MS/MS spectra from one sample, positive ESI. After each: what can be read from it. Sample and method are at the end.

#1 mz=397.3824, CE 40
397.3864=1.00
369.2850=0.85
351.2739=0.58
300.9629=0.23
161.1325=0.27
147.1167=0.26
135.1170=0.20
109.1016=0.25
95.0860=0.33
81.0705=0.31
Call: Low-mass fragments fit 161.1325 C12H17+, 147.1167 C11H15+, 135.1170 C10H15+, 109.1016 C8H13+, 95.0860 C7H11+, 81.0705 C6H9+. The spectrum may be mixed. Eluted at 686 s.

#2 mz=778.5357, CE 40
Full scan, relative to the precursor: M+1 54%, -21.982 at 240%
719.4626=0.40 C39H69NaO8P+
595.4696=0.44
473.1976=0.33
184.0734=0.48
154.9417=0.26
146.9818=0.75 C2H5NaO4P+
136.9312=0.27
86.0969=1.00 C5H12N+
81.0705=0.23 C6H9+
67.0549=0.24 C5H7+
Call: Ion C42H78NNaO8P+, likely [M+Na]+ of C42H78NO8P; structure open. Likely class: Glycerophospholipids. Eluted at 686 s.

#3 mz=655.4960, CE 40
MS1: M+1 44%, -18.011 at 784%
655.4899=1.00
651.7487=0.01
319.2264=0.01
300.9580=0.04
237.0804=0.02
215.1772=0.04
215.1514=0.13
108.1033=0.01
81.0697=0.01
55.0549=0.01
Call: Low-mass fragments fit 81.0697 C6H9+, 55.0549 C4H7+. Eluted at 686 s.

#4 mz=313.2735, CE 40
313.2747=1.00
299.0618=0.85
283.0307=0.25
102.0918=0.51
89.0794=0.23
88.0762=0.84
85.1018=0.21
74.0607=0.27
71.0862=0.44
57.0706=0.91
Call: Low-mass fragments fit 102.0918 C5H12NO+, 88.0762 C4H10NO+, 85.1018 C6H13+, 74.0607 C3H8NO+, 71.0862 C5H11+, 57.0706 C4H9+. The spectrum may be mixed. Eluted at 686 s.

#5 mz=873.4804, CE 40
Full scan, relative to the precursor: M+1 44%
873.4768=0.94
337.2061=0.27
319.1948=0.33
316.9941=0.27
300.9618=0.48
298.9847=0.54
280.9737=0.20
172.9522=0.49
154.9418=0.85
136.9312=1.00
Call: No confident match or formula. Eluted at 686 s.

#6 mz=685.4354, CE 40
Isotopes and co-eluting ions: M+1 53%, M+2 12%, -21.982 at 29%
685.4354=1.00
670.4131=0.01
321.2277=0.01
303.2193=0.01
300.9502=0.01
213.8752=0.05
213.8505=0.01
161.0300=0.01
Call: Ion formula C42H63NaO4P+; adduct and structure open. Another ion of the same compound would help confirm this. Eluted at 686 s.

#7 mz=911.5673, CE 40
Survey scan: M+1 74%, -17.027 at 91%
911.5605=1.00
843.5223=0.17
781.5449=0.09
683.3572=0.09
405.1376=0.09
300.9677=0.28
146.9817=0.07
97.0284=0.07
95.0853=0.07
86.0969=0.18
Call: Low-mass fragments fit 95.0853 C7H11+, 86.0969 C5H12N+. Often a marker: 86.0969 (leucine or isoleucine immonium); isomers are possible. Eluted at 686 s.

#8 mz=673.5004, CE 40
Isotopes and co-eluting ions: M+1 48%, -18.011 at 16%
673.5002=1.00 C39H70NaO7+ (precursor)
393.2607=0.01 C21H38NaO5+
337.2348=0.04 C18H34NaO4+
300.9813=0.01
109.1012=0.01 C8H13+
95.0858=0.01 C7H11+
81.0703=0.01 C6H9+
79.0541=0.01 C6H7+
69.0704=0.01 C5H9+
67.0549=0.01 C5H7+
Call: Ion formula probably C39H70NaO7+. Eluted at 687 s.

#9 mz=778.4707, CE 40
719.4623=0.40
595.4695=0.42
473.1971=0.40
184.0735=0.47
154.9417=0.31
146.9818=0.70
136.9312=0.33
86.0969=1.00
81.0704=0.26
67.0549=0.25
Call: Low-mass fragments fit 86.0969 C5H12N+, 81.0704 C6H9+, 67.0549 C5H7+. The spectrum may be mixed. Eluted at 687 s.

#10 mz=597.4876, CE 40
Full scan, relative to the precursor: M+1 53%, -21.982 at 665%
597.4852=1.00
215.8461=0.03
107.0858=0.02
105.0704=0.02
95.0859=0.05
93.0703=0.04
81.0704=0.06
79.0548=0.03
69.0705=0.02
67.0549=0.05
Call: Low-mass fragments fit 107.0858 C8H11+, 105.0704 C8H9+, 95.0859 C7H11+, 93.0703 C7H9+, 81.0704 C6H9+, 79.0548 C6H7+, 69.0705 C5H9+, 67.0549 C5H7+. Eluted at 687 s.

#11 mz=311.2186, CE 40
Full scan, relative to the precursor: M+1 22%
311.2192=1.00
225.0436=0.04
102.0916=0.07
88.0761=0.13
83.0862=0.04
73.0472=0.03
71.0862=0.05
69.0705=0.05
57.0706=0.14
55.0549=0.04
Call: Ion formula probably C16H32NaO4+. Eluted at 687 s.

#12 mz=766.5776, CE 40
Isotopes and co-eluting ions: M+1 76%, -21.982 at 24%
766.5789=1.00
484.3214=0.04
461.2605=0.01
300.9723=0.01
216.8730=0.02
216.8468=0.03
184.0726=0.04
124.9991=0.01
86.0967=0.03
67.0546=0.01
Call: Low-mass fragments fit 86.0967 C5H12N+, 67.0546 C5H7+. Eluted at 687 s.

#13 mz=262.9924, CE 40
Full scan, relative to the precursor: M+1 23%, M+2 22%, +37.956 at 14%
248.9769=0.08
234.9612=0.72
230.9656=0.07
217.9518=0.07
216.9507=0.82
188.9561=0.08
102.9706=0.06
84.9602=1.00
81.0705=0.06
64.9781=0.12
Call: Reads as inorganic or metal-containing ion. Eluted at 687 s.

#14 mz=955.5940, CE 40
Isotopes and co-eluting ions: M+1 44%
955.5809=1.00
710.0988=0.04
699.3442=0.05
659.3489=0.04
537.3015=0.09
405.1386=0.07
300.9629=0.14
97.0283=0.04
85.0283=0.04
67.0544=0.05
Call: Low-mass fragments fit 85.0283 C4H5O2+, 67.0544 C5H7+. Eluted at 688 s.

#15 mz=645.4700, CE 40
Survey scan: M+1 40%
645.4687=1.00 C37H66NaO7+ (precursor)
389.2295=0.02 C21H34NaO5+
333.2034=0.06 C18H30NaO4+
300.9855=0.03
300.9411=0.03
98.9755=0.01
95.0855=0.01 C7H11+
81.0700=0.01 C6H9+
67.0548=0.01 C5H7+
57.0703=0.01 C4H9+
Call: Ion formula probably C37H66NaO7+. This scan alone may not settle the call. Eluted at 688 s.

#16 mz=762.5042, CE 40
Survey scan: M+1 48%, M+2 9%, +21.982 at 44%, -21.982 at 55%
457.2324=1.00 C21H39NaO7P+
426.2288=0.08
337.2733=0.08
195.0038=0.08 C3H9NaO6P+
186.0780=0.22
185.0770=0.21
184.0735=0.65
125.0001=0.13
120.9663=0.09
86.0970=0.18 C5H12N+
Call: Ion formula probably C41H74NNaO8P+. Eluted at 688 s.

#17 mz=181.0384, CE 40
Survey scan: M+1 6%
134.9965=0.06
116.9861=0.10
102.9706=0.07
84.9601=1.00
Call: Reads as inorganic or metal-containing ion. Eluted at 689 s.

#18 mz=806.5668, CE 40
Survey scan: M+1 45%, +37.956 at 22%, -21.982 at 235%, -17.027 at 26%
806.5646=0.52 C44H82NNaO8P+ (precursor)
747.4908=0.40
623.4999=0.37
184.0735=1.00
146.9818=0.69 C2H5NaO4P+
125.0002=0.16
95.0859=0.15 C7H11+
86.0969=0.62 C5H12N+
81.0706=0.17 C6H9+
67.0549=0.19 C5H7+
Call: Ion formula probably C44H82NNaO8P+. Likely class: Glycerophospholipids. Eluted at 689 s.

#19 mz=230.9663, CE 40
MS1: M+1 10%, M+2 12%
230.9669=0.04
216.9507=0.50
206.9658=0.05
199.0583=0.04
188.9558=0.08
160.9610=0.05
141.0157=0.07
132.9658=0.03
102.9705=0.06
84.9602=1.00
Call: Reads as inorganic or metal-containing ion. Eluted at 689 s.

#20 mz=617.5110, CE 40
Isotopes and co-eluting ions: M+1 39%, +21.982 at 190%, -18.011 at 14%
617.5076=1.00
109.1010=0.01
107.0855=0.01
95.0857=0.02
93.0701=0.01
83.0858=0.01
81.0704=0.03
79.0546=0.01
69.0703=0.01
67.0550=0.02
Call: Candidate ion formulas, none certain: C34H69N2O7+, score 0.71. Top candidate: [M+H]+ of C34H68N2O7. Assuming C34H69N2O7+: main product ions: 109.1010 C8H13+, 107.0855 C8H11+, 95.0857 C7H11+, 93.0701 C7H9+, 83.0858 C6H11+, 81.0704 C6H9+, 79.0546 C6H7+, 69.0703 C5H9+, 67.0550 C5H7+. Eluted at 689 s.

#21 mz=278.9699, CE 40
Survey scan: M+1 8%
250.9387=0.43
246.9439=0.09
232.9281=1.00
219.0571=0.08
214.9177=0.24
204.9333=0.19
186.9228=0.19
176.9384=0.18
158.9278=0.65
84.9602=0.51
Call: Reads as inorganic or metal-containing ion. Eluted at 689 s.

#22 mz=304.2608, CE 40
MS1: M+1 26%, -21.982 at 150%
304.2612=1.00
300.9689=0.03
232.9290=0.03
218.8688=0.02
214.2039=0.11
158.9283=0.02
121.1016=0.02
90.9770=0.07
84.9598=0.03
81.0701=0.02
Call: Ion formula probably C18H35NNaO+. Another ion of the same compound would help confirm this. Eluted at 689 s.

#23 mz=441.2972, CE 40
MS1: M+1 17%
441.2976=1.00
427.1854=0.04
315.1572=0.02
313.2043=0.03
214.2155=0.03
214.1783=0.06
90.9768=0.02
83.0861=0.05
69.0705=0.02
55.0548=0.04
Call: Low-mass fragments fit 83.0861 C6H11+, 69.0705 C5H9+, 55.0548 C4H7+. Eluted at 689 s.

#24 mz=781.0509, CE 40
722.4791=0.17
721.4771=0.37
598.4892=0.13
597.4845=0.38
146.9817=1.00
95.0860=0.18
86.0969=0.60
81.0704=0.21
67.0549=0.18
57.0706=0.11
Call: Low-mass fragments fit 95.0860 C7H11+, 86.0969 C5H12N+, 81.0704 C6H9+, 67.0549 C5H7+, 57.0706 C4H9+. The spectrum may be mixed. Eluted at 690 s.

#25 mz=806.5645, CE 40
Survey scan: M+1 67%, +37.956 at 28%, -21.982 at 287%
806.5654=0.52 C44H82NNaO8P+ (precursor)
747.4924=0.37 C41H73NaO8P+
623.5008=0.40
184.0735=1.00
146.9817=0.71 C2H5NaO4P+
125.0000=0.17
95.0861=0.15 C7H11+
86.0969=0.66 C5H12N+
81.0704=0.21 C6H9+
67.0549=0.19 C5H7+
Call: Ion formula probably C44H82NNaO8P+. Likely class: Glycerophospholipids. This scan alone may not settle the call. Eluted at 690 s.

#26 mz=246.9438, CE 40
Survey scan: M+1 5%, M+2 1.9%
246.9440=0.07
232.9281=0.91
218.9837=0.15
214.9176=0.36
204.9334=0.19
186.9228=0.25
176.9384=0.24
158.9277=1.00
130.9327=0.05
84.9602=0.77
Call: Reads as inorganic or metal-containing ion. Eluted at 690 s.

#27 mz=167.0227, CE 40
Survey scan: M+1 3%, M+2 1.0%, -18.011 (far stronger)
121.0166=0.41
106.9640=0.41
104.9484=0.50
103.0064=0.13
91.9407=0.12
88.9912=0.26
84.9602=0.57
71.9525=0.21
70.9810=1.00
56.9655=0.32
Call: Reads as inorganic or metal-containing ion. Eluted at 690 s.

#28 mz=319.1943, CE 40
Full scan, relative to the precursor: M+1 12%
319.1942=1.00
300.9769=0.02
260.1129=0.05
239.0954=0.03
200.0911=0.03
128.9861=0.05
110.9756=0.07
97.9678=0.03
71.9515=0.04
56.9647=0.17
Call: Reads as calcium adduct ion (CaC18H31O2+). Eluted at 690 s.

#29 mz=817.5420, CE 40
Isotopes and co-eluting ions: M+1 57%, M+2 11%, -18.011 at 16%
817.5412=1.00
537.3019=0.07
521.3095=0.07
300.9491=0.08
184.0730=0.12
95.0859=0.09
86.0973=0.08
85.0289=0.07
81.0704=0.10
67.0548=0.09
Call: Low-mass fragments fit 95.0859 C7H11+, 86.0973 C5H12N+, 85.0289 C4H5O2+, 81.0704 C6H9+, 67.0548 C5H7+. Eluted at 690 s.

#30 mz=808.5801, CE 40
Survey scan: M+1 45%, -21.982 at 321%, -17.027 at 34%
749.5083=0.51 C41H75NaO8P+
625.5148=0.45
214.0113=0.50
184.0736=0.35
146.9817=1.00 C2H5NaO4P+
95.0858=0.20 C7H11+
86.0969=0.69 C5H12N+
81.0704=0.24 C6H9+
69.0703=0.14 C5H9+
67.0547=0.16 C5H7+
Call: Ion C44H84NNaO8P+, likely [M+Na]+ of C44H84NO8P; structure open. Likely class: Glycerophospholipids. Eluted at 691 s.

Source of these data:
Organism or sample type: Triticum aestivum
Mass spectrometer: Thermo Q Exactive HF-X Orbitrap
Run details: method: positive polarity, C18; material: grain; strain: Zhengmai 7698; extract: 80% methanol; sample source: wheat grains; chromatography: Reversed phase; Thermo Hypersil GOLD C18 (100 x 2.1mm, 1.9um)
Project: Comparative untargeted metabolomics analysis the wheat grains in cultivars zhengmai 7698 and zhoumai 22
